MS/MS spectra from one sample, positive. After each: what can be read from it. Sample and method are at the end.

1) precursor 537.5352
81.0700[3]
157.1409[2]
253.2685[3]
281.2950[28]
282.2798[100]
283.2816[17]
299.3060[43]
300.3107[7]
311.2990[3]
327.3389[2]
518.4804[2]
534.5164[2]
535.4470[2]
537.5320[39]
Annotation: Best ion formula, uncertain: C34H69N2O2+. This scan alone may not settle the call. RT 9.9 min.

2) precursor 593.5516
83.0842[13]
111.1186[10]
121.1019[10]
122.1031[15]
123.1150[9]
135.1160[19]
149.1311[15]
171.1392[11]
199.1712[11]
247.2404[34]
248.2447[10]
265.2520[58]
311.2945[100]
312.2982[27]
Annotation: Low-mass fragments fit 135.1160 C10H15+. Ranked ion formulas (unconfirmed): C38H73O4+ 0.36. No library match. RT 9.8 min.

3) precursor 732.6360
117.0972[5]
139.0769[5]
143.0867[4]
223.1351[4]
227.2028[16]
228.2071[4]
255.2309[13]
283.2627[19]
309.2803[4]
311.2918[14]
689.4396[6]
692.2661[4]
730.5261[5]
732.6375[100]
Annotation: No formula scored well. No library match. RT 9.9 min.

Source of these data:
Species: Homo sapiens
Mass spectrometer: maXis
Study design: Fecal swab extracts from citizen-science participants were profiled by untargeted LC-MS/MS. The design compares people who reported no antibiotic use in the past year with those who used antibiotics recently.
Method: RP C18 LC-MS/MS positive, maXis qTOF
Material: feces (swab extract)
Extract: 90% ethanol
Data set: AMG 500 antibiotics 09222016
Repository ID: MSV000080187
